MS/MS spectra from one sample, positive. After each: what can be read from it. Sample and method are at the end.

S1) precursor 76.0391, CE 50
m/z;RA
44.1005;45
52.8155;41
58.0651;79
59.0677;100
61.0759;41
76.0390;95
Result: Ion formula probably C2H6NO2+. Much of the strong signal is not assigned to this ion. Retention 1032 s.

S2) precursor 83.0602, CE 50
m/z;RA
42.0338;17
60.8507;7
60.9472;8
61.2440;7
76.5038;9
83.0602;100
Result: Composition C4H7N2+; not identified further. This scan alone may not settle the call. Retention 1033 s.

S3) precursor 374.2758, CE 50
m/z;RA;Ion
70.0649;10;C4H8N+
76.9321;10;
84.0807;100;C5H10N+
111.9439;12;
129.1024;47;C6H13N2O+
139.0677;13;
198.9706;10;
Result: C17H36N5O4+; most likely C17H35N5O4 as [M+H]+. No structure assigned. (p = 0.85). Retention 1033 s.
Possible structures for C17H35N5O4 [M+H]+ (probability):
- Lys-Lys-Val, CC(C)C(NC(=O)C(CCCCN)NC(=O)C(N)CCCCN)C(=O)O, p=21%
- lysylvalyllysine, CC(C)C(NC(=O)C(N)CCCCN)C(=O)NC(CCCCN)C(=O)O, p=9%
- other, p=70%

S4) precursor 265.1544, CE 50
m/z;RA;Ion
55.7483;15;
72.0807;57;C4H10N+ (C10H11NO3 lost)
83.2477;11;
120.0805;87;C8H10N+ (C6H11NO3 lost)
228.4101;100;
Result: Likely Phenylalanylvaline, CC(C)C(NC(=O)C(N)Cc1ccccc1)C(=O)O or a close isomer (C14H20N2O3, [M+H]+). Class: Carboxylic acids and derivatives. (p = 0.78). Retention 1033 s.
Possible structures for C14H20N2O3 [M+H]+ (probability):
- Phenylalanylvaline, CC(C)C(NC(=O)C(N)Cc1ccccc1)C(=O)O, p=78%
- other, p=22%

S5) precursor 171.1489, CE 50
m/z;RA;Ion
72.0444;100;C3H6NO+ (C6H13N lost)
72.0808;93;C4H10N+ (C5H9NO lost)
110.8985;73;
112.9988;80;
Result: C9H19N2O+; most likely C9H18N2O as [M+H]+. No structure assigned. (p = 0.80). Retention 1033 s.
Possible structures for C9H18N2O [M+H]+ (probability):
- CC(C)C(N)C(=O)N1CCCC1, p=10%
- other, p=90%

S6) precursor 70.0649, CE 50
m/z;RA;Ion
41.0385;1;C3H5+ (CH3N lost)
43.0541;1;C3H7+ (HCN lost)
70.0650;100;precursor
Result: Composition C4H8N+; not identified further. Possibly formed in the source. (p = 0.98). Retention 1034 s.

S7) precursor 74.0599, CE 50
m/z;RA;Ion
46.0650;13;C2H8N+ (CO lost)
47.8741;5;
56.0493;81;C3H6N+ (H2O lost)
57.0334;33;C3H5O+ (NH3 lost)
57.3722;5;
74.0599;100;precursor
Result: Composition C3H8NO+; not identified further. Possibly formed in the source. (p = 1.00). Retention 1034 s.

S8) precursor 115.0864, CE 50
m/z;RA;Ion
42.8589;2;
45.1218;3;
70.0650;100;C4H8N+ (CH3NO lost)
97.0760;3;
115.0866;11;precursor
Result: Composition C5H11N2O+; not identified further. Class: Carboxylic acids and derivatives. (p = 1.00). Retention 1034 s.
Possible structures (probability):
- 3-aminopiperidin-2-one, NC1CCCNC1=O as [M+H]+, p=27%
- Ornithine, NCCCC(N)C(=O)O as [M+H-H2O]+, p=27%
- prolinamide, NC(=O)C1CCCN1 as [M+H]+, p=7%
- other, p=39%

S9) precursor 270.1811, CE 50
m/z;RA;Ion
84.0810;100;C5H10N+ (C8H14N2O3 lost)
112.0756;96;C6H10NO+ (C7H14N2O2 lost)
187.0347;53;
225.1611;74;
Result: Composition C13H24N3O3+; not identified further. This scan alone may not settle the call. (p = 0.91). Retention 1034 s.

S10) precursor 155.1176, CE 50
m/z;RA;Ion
56.9641;59;
82.0650;56;C5H8N+ (C3H7NO lost)
84.0806;83;C5H10N+ (C3H5NO lost)
86.0962;100;C5H12N+ (C3H3NO lost)
155.1186;53;precursor
Result: C8H15N2O+; most likely C8H14N2O as [M+H]+. No structure assigned. (p = 0.89). Retention 1034 s.
Possible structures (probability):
- CN(C)C1CCC=CNC1=O as [M+H]+ (in silico), p=7%
- C[N+]12CCCC1C(=O)NCC2 as [M]+, p=4%
- other, p=89%

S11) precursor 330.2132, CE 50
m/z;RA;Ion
51.5534;14;
53.7161;10;
70.0651;37;C4H8N+
84.0805;100;C5H10N+
90.3354;13;
153.9220;10;
218.4570;13;
224.4605;12;
228.4079;63;
Result: Ion formula probably C14H28N5O4+. (p = 0.65). Retention 1035 s.

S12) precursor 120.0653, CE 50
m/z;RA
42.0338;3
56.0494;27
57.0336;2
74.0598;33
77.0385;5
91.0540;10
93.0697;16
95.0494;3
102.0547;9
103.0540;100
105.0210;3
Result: Composition C4H10NO3+; not identified further. Retention 1036 s.

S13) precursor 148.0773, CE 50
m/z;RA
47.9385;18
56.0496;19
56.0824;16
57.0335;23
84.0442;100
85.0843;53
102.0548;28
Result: Fragments with one fitting formula: 57.0335 C3H5O+, 56.0496 C3H6N+. The spectrum may be mixed. Retention 1036 s.

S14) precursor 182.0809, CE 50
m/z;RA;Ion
91.0542;71;C7H7+ (C2H5NO3 lost)
119.0489;82;C8H7O+ (CH5NO2 lost)
123.0440;85;C7H7O2+ (C2H5NO lost)
128.8777;25;
136.0755;100;C8H10NO+ (CH2O2 lost)
Result: Tentatively Tyrosine, NC(Cc1ccc(O)cc1)C(=O)O or a related isomer (C9H11NO3, [M+H]+). (p = 0.53). Retention 1037 s.
Possible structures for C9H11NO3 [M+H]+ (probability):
- Tyrosine, NC(Cc1ccc(O)cc1)C(=O)O, p=37%
- 3-Hydroxyphenylalanine, NC(Cc1cccc(O)c1)C(=O)O, p=4%
- o-Tyrosine, NC(Cc1ccccc1O)C(=O)O, p=3%
- other, p=56%

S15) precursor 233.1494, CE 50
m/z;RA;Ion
56.0495;25;C3H6N+ (C7H15NO4 lost)
58.7907;17;
63.8742;13;
74.0600;79;C3H8NO+ (C7H13NO3 lost)
86.0964;50;C5H12N+ (C5H9NO4 lost)
119.7534;15;
228.4236;100;
Result: C10H21N2O4+; most likely C10H20N2O4 as [M+H]+. No structure assigned. Class: Carboxylic acids and derivatives. (p = 0.99). Retention 1037 s.
Possible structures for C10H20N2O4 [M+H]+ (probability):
- Threonylleucine, CC(C)CC(NC(=O)C(N)C(C)O)C(=O)O, p=11%
- Thr-Ile, CCC(C)C(NC(=O)C(N)C(C)O)C(=O)O, p=5%
- other, p=84%

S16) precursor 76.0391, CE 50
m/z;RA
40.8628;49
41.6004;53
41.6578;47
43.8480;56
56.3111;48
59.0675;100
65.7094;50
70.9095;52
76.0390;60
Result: Ion formula probably C2H6NO2+. This scan alone may not settle the call. Much of the strong signal is not assigned to this ion. Retention 1038 s.

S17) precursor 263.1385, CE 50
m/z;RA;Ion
70.0650;100;C4H8N+ (C10H11NO3 lost)
73.6527;3;
86.0963;4;
228.3978;6;
228.4287;17;
Result: C14H19N2O3+; most likely C14H18N2O3 as [M+H]+. No structure assigned. (p = 0.86). Retention 1038 s.

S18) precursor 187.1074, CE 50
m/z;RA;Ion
45.4311;11;
70.0650;100;C4H8N+ (C4H7NO3 lost)
86.7601;13;
94.7789;11;
119.7771;11;
Result: C8H15N2O3+; most likely C8H14N2O3 as [M+H]+. No structure assigned. This scan alone may not settle the call. (p = 0.79). Retention 1038 s.
Possible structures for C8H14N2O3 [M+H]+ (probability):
- Alanyl-proline, CC(N)C(=O)N1CCCC1C(=O)O, p=21%
- H-pro-ala-oh, CC(NC(=O)C1CCCN1)C(=O)O, p=3%
- other, p=76%

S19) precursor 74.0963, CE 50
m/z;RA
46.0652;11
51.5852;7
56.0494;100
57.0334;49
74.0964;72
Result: Ion formula probably C4H12N+. The spectrum may be mixed. Retention 1038 s.

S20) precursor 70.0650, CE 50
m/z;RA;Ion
43.0542;1;C3H7+ (HCN lost)
68.0493;1;
70.0650;100;precursor
Result: Composition C4H8N+; not identified further. (p = 0.99). Retention 1038 s.

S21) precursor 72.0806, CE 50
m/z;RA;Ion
53.0385;1;
55.0541;86;C4H7+ (NH3 lost)
56.0494;1;
57.0572;11;
72.0807;100;precursor
Result: Composition C4H10N+; not identified further. (p = 1.00). Retention 1038 s.

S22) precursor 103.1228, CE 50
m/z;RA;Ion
69.0699;7;
86.0963;100;C5H12N+ (NH3 lost)
93.3689;3;
Result: C5H14N2, seen as [M+H]+; assigned to Cadaverine, NCCCCCN. Class: Organonitrogen compounds. (p = 0.91). Retention 1039 s.
Possible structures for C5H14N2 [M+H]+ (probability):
- Cadaverine, NCCCCCN, p=91%
- other, p=9%

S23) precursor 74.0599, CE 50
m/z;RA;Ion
46.0651;8;C2H8N+ (CO lost)
56.0494;94;C3H6N+ (H2O lost)
57.0334;46;C3H5O+ (NH3 lost)
74.0599;100;precursor
Result: C3H8NO+; most likely C3H7NO as [M+H]+. No structure assigned. (p = 0.89). Retention 1039 s.
Possible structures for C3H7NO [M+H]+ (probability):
- Aminoacetone, CC(=O)CN, p=39%
- Propanamide, CCC(N)=O, p=9%
- 2-aminoprop-2-en-1-ol, C=C(N)CO, p=3%
- other, p=49%

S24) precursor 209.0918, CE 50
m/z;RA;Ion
61.5859;17;
70.0651;100;C4H8N+ (C6H5NO3 lost)
84.0446;47;C4H6NO+ (C6H7NO2 lost)
97.7602;16;
108.9440;14;
Result: Composition C10H13N2O3+; not identified further. Class: Carboxylic acids and derivatives. (p = 0.99). Retention 1039 s.
Possible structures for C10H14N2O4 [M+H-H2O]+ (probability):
- PyroGlu-Pro, O=C1CCC(C(=O)N2CCCC2C(=O)O)N1, p=10%
- other, p=90%

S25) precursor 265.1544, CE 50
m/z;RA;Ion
60.8306;17;
72.0808;61;C4H10N+ (C10H11NO3 lost)
80.3774;15;
94.6671;16;
97.0675;16;
120.0808;100;C8H10N+ (C6H11NO3 lost)
193.4721;16;
228.4149;58;
Result: Composition C14H21N2O3+; not identified further. Class: Carboxylic acids and derivatives. (p = 0.93). Retention 1039 s.
Possible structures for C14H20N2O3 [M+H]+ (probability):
- Valylphenylalanine, CC(C)C(N)C(=O)NC(Cc1ccccc1)C(=O)O, p=29%
- Phenylalanylvaline, CC(C)C(NC(=O)C(N)Cc1ccccc1)C(=O)O, p=7%
- other, p=64%

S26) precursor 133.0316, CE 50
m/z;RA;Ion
44.0497;6;
44.9792;30;CHS+ (C4H8O2 lost)
53.0385;6;C4H5+ (CH4O2S lost)
57.0333;12;C3H5O+ (C2H4OS lost)
58.9950;13;C2H3S+ (C3H6O2 lost)
61.0105;90;C2H5S+ (C3H4O2 lost)
70.0732;6;
77.0052;7;C2H5OS+ (C3H4O lost)
85.0110;6;C4H5S+ (CH4O2 lost)
85.0285;9;C4H5O2+ (CH4S lost)
86.0967;9;
87.0262;100;C4H7S+ (CH2O2 lost)
87.0996;50;
133.0314;28;precursor
Result: C5H9O2S+; most likely C5H8O2S as [M+H]+. No structure assigned. (p = 0.73) The spectrum may be mixed. Retention 1040 s.
Possible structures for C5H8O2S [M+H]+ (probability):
- 3-methylsulfanyloxolan-2-one, CSC1CCOC1=O, p=19%
- other, p=81%

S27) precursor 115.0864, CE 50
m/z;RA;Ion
47.9113;3;
57.0341;2;
70.0650;100;C4H8N+ (CH3NO lost)
115.0868;8;precursor
Result: C5H11N2O+; most likely C5H10N2O as [M+H]+. No structure assigned. Class: Carboxylic acids and derivatives. (p = 0.83). Retention 1040 s.
Possible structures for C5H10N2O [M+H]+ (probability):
- prolinamide, NC(=O)C1CCCN1, p=32%
- 3-aminopiperidin-2-one, NC1CCCNC1=O, p=3%
- other, p=65%

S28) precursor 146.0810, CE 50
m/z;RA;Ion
46.9181;32;
47.9760;30;
56.0494;39;C3H6N+ (C3H6O3 lost)
72.0807;56;C4H10N+ (C2H2O3 lost)
84.0808;50;C5H10N+ (CH2O3 lost)
100.0212;45;
146.0809;100;precursor
Result: Ion formula probably C6H12NO3+. (p = 0.71). Retention 1040 s.

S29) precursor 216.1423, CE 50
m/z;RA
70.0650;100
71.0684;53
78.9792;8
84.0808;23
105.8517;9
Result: Composition C10H19N2O3+; not identified further. Class: Carboxylic acids and derivatives. The selected precursor is its M+1 isotope peak. (p = 0.95). Retention 1041 s.

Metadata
Organism: Escherichia coli
Mass spectrometer: Thermo Orbitrap Exploris 240
Time: 4 h
Strain: clinical isolate
Treatment: untreated growth control
Material: culture supernatant
Data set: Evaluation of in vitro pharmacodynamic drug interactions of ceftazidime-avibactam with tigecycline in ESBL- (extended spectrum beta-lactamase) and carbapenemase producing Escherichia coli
